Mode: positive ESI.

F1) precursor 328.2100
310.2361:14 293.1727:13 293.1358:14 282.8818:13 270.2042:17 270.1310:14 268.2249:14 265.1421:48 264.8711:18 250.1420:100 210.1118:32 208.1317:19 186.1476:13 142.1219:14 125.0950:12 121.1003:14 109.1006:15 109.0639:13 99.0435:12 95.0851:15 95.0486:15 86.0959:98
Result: Best ion formula, uncertain: C17H30NO5+. Estimated probability 0.86. RT = 5.8 min.
Fragment ions: 95.0486 = C6H7O+ | 95.0851 = C7H11+ | 99.0435 = C5H7O2+ | 109.0639 = C7H9O+ | 109.1006 = C8H13+ | 121.1003 = C9H13+ | 125.0950 = C8H13O+ | 186.1476 = C10H20NO2+ | 208.1317 = C12H18NO2+ | 210.1118 = C11H16NO3+ | 250.1420 = C14H20NO3+ | 265.1421 = C15H21O4+ | 270.2042 = C15H28NO3+ | 293.1727 = C17H25O4+

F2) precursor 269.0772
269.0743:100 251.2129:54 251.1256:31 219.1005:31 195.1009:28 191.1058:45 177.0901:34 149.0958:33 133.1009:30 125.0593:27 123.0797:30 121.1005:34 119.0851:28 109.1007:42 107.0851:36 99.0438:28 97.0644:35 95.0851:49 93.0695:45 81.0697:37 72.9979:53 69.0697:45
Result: Likely formula C11H18O5 ([M+K]+, ion C11H18KO5+). This ion alone may not settle the call. Estimated probability 0.90. RT = 5.7 min.
Fragment ions: 69.0697 = C5H9+ | 81.0697 = C6H9+ | 93.0695 = C7H9+ | 95.0851 = C7H11+ | 97.0644 = C6H9O+ | 99.0438 = C5H7O2+ | 107.0851 = C8H11+ | 109.1007 = C8H13+ | 119.0851 = C9H11+ | 121.1005 = C9H13+ | 123.0797 = C8H11O+ | 125.0593 = C7H9O2+ | 133.1009 = C10H13+ | 149.0958 = C10H13O+ | 177.0901 = C11H13O2+ | 195.1009 = C11H15O3+ | 269.0743 = C11H18KO5+ (precursor)

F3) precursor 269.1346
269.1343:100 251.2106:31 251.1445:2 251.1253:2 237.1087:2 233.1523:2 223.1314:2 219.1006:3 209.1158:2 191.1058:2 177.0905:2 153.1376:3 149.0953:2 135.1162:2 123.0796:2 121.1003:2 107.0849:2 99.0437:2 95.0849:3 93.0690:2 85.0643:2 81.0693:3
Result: Best ion formula, uncertain: C12H22NaO5+. This ion alone may not settle the call. RT = 5.8 min

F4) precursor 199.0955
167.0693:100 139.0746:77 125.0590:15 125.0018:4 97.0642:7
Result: Likely formula C10H14O4 ([M+H]+, ion C10H15O4+). Estimated probability 0.88. RT = 5.6 min.
Fragment ions: 97.0642 = C6H9O+ | 125.0590 = C7H9O2+ | 139.0746 = C8H11O2+ | 167.0693 = C9H11O3+

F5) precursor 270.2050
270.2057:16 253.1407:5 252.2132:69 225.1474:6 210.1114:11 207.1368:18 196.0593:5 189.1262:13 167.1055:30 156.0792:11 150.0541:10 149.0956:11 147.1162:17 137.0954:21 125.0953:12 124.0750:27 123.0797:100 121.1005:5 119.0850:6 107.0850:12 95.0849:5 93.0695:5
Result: Best ion formula, uncertain: C15H28NO3+. Estimated probability 0.79. RT = 5.8 min.
Fragment ions: 93.0695 = C7H9+ | 95.0849 = C7H11+ | 107.0850 = C8H11+ | 119.0850 = C9H11+ | 121.1005 = C9H13+ | 123.0797 = C8H11O+ | 125.0953 = C8H13O+ | 137.0954 = C9H13O+ | 147.1162 = C11H15+ | 167.1055 = C10H15O2+ | 189.1262 = C13H17O+ | 207.1368 = C13H19O2+ | 225.1474 = C13H21O3+ | 270.2057 = C15H28NO3+ (precursor)

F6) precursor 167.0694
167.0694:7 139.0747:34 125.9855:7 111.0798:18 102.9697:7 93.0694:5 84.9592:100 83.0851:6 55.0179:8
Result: The ion is C9H11O3+. Some main peaks are unassigned, so the spectrum may be mixed. RT = 5.7 min

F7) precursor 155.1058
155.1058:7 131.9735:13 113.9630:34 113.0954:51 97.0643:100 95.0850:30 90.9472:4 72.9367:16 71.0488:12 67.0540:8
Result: Likely formula C9H14O2 ([M+H]+, ion C9H15O2+). Estimated probability 0.83. RT = 5.8 min.
Fragment ions: 67.0540 = C5H7+ | 71.0488 = C4H7O+ | 95.0850 = C7H11+ | 97.0643 = C6H9O+ | 113.0954 = C7H13O+ | 155.1058 = C9H15O2+ (precursor)
Ranked candidates for C9H14O2 [M+H]+: non-7-ene-2,4-dione, CC=CCCC(=O)CC(C)=O 19% | 4-methyloct-3-ene-2,7-dione, CC(=O)C=C(C)CCC(C)=O 11% | 3-ethylideneheptane-2,6-dione, CC=C(CCC(C)=O)C(C)=O 8% | not listed 62%

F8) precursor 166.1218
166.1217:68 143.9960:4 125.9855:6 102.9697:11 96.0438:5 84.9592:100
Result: Best ion formula, uncertain: C10H16NO+. Some main peaks are unassigned, so the spectrum may be mixed. RT = 5.8 min

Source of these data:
Source given for the study: environmental samples
Material: algae extract
Extract: PPL solid-phase extraction
Method: laboratory 30
Dataset: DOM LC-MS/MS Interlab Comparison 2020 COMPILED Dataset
